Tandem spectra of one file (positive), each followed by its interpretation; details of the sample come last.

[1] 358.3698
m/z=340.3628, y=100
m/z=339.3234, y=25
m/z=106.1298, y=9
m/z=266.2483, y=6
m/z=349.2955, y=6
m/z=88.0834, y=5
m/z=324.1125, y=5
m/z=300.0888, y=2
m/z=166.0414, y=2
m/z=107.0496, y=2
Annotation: Best ion formula, uncertain: C22H48NO2+. Retention time: 1644 s.

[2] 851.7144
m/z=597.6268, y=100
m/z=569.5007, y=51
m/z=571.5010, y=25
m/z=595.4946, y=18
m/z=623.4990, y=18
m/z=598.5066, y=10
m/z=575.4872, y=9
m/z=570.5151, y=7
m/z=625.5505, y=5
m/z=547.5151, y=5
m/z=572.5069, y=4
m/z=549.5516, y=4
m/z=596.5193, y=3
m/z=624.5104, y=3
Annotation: The ion is C53H96NaO6+. A better scan would help confirm this. Retention time: 1644 s.

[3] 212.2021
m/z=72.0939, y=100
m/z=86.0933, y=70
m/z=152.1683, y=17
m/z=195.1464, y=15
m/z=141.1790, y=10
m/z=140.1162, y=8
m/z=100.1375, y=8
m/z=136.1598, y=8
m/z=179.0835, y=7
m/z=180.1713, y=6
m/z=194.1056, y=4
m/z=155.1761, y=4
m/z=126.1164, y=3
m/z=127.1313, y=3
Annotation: Best ion formula, uncertain: C13H26NO+. A better scan would help confirm this. Much of the strong signal is not assigned to this ion. Retention time: 1645 s.

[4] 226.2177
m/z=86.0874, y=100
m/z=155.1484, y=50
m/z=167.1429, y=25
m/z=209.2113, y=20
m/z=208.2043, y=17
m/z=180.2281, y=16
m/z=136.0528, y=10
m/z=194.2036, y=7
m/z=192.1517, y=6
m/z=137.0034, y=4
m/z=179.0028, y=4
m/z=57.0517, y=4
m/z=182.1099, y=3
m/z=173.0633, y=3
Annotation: Best ion formula, uncertain: C14H28NO+. A better scan would help confirm this. Much of the strong signal is not assigned to this ion. Retention time: 1647 s.

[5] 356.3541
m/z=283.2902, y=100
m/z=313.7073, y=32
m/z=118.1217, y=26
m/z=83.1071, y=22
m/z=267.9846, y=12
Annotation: Best ion formula, uncertain: C22H46NO2+. Retention time: 1648 s.

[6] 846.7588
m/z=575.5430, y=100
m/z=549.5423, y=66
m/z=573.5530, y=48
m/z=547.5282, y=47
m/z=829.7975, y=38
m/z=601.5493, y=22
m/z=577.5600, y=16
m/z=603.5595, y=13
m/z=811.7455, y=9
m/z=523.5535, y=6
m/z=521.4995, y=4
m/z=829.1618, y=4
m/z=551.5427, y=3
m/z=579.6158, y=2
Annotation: Best ion formula, uncertain: C53H100NO6+. Retention time: 1649 s.
Fragment ions: 573.5530: C38H71NO2+•; 575.5430: C38H71O3+; 577.5600: C38H73O3+; 603.5595: C36H75O6+

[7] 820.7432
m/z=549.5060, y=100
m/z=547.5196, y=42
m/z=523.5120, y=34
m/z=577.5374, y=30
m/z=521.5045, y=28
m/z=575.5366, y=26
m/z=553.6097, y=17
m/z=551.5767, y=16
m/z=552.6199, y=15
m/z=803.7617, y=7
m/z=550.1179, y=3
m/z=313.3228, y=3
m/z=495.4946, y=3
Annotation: Best ion formula, uncertain: C51H98NO6+. Retention time: 1649 s.

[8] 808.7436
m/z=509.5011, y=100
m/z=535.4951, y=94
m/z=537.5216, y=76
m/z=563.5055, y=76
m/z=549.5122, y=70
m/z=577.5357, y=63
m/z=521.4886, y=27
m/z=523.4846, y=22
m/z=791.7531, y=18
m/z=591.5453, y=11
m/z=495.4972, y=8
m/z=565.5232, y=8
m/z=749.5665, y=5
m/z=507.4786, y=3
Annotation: The ion is C50H98NO6+. Retention time: 1651 s.

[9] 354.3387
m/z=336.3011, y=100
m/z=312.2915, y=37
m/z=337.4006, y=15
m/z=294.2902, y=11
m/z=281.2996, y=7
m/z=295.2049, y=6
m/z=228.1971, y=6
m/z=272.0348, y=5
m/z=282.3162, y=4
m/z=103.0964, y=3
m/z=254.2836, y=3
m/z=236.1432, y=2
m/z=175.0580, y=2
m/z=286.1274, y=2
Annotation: Best ion formula, uncertain: C22H44NO2+. Retention time: 1651 s.

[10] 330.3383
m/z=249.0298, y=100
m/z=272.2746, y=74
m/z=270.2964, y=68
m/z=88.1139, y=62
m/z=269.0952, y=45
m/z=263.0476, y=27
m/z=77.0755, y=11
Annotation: Best ion formula, uncertain: C20H44NO2+. Much of the strong signal is not assigned to this ion. Retention time: 1653 s.

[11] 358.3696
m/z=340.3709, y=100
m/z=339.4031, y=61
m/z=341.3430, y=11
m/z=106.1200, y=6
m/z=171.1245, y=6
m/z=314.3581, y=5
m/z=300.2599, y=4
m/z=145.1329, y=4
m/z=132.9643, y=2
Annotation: Best ion formula, uncertain: C22H48NO2+. A better scan would help confirm this. Much of the strong signal is not assigned to this ion. Retention time: 1653 s.

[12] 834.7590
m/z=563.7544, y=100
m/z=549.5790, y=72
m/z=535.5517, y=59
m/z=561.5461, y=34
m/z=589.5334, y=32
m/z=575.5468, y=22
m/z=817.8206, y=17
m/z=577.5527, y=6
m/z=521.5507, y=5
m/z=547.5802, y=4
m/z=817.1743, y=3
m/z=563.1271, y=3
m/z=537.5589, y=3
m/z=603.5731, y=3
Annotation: Best ion formula, uncertain: C52H100NO6+. Retention time: 1655 s.

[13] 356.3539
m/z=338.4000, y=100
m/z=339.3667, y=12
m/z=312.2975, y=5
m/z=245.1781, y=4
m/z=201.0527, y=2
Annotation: The ion is C22H46NO2+. Much of the strong signal is not assigned to this ion. Retention time: 1657 s.

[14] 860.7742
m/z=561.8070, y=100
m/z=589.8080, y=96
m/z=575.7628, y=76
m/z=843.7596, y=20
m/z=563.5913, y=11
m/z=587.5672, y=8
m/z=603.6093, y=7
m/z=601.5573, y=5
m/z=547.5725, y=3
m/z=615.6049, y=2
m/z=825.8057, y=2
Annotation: Best ion formula, uncertain: C54H102NO6+. Much of the strong signal is not assigned to this ion. Retention time: 1657 s.

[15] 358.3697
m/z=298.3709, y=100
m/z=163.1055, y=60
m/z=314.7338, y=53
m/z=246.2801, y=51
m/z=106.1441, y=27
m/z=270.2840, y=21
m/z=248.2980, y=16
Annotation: Best ion formula, uncertain: C22H48NO2+. Retention time: 1662 s.

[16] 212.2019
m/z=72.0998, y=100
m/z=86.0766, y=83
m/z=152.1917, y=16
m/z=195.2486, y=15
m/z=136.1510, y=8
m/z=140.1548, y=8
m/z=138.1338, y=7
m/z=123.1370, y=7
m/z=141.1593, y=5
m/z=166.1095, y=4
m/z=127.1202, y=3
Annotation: Best ion formula, uncertain: C13H26NO+. Much of the strong signal is not assigned to this ion. Retention time: 1664 s.

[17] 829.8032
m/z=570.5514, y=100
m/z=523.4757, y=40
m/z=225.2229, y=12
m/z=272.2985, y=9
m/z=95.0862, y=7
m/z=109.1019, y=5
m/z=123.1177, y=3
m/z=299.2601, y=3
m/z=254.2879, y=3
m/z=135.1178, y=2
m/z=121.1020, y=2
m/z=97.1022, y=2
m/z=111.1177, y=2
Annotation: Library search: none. No formula scored well. Small ions: 109.1019 C8H13+, 95.0862 C7H11+. Retention time: 1666 s.

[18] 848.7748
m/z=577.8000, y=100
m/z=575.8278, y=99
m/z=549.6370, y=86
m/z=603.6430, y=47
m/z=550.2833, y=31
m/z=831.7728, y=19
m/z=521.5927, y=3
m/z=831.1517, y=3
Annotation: Best ion formula, uncertain: C53H102NO6+. A better scan would help confirm this. Much of the strong signal is not assigned to this ion. Retention time: 1666 s.

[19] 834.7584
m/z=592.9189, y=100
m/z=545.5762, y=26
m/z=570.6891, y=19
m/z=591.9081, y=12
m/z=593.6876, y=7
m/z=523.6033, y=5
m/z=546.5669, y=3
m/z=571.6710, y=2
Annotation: Best ion formula, uncertain: C52H100NO6+. Much of the strong signal is not assigned to this ion. Retention time: 1667 s.

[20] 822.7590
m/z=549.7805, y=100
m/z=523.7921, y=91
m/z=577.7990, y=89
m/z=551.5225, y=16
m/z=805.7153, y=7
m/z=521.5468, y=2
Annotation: Best ion formula, uncertain: C51H100NO6+. A better scan would help confirm this. Much of the strong signal is not assigned to this ion. Retention time: 1668 s.

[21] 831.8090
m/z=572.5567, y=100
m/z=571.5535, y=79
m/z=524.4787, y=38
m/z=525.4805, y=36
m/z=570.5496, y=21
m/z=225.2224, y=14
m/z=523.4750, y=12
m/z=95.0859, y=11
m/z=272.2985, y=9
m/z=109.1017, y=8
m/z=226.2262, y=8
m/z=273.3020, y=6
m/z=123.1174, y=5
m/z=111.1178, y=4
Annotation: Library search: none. No formula scored well. Small ions: 109.1017 C8H13+, 95.0859 C7H11+. Retention time: 1668 s.

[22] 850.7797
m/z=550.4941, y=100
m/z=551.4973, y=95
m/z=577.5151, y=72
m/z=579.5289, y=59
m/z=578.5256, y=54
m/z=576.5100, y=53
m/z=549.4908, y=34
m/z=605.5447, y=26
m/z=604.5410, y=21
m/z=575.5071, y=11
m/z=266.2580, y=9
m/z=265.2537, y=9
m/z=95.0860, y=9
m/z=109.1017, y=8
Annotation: Best ion formula, uncertain: C53H102NO6+. The selected precursor is its M+2 isotope peak. Retention time: 1669 s.

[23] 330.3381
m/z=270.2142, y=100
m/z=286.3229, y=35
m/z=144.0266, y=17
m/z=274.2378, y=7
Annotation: The ion is C20H44NO2+. Much of the strong signal is not assigned to this ion. Retention time: 1670 s.

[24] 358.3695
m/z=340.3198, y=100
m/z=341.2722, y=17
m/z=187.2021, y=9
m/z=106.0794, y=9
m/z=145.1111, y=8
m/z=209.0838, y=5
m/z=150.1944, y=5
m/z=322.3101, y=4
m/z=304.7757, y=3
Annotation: Best ion formula, uncertain: C22H48NO2+. Retention time: 1671 s.

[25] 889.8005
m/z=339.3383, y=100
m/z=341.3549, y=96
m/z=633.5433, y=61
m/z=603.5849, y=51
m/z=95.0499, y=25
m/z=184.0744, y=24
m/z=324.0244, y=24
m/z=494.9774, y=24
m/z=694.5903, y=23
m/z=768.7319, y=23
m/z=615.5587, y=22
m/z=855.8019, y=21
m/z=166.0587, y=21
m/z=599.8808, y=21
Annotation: Best ion formula, uncertain: C55H105N2O6+. This ion alone may not settle the call. Retention time: 1672 s.
Fragment ions: 95.0499: C6H7O+; 184.0744: C9H12O4+•; 339.3383: C21H43N2O+; 341.3549: C21H45N2O+; 603.5849: C39H75N2O2+; 615.5587: C37H75O6+; 694.5903: C41H78N2O6+•; 768.7319: C54H92N2+•

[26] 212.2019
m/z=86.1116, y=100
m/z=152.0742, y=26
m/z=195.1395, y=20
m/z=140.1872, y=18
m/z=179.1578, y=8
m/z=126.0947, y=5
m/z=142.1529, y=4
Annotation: The ion is C13H26NO+. A better scan would help confirm this. Much of the strong signal is not assigned to this ion. Retention time: 1675 s.

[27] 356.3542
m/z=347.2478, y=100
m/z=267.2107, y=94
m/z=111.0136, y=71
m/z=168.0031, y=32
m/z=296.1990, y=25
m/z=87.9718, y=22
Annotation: The ion is C22H46NO2+. Much of the strong signal is not assigned to this ion. Retention time: 1676 s.

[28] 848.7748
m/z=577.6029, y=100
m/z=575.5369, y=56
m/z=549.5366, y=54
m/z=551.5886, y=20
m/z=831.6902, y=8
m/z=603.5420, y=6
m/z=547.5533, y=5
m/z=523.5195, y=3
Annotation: Best ion formula, uncertain: C53H102NO6+. Retention time: 1676 s.

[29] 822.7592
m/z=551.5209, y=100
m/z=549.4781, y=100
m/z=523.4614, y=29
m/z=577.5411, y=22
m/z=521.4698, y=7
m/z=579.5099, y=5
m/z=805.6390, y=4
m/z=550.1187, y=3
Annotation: Best ion formula, uncertain: C51H100NO6+. Retention time: 1677 s.
Fragment ions: 549.4781: C34H63NO4+•

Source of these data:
Source: Homo sapiens
Mass spectrometer: LTQ Orbitrap Velos
Study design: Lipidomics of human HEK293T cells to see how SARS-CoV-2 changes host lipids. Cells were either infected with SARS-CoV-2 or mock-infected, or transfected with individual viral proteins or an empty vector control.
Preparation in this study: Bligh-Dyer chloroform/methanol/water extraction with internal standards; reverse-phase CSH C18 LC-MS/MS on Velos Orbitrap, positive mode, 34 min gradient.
This injection: strain: HEK293T; material: cells; treatment: viral protein NSP2 plasmid; time: 48 h
Dataset: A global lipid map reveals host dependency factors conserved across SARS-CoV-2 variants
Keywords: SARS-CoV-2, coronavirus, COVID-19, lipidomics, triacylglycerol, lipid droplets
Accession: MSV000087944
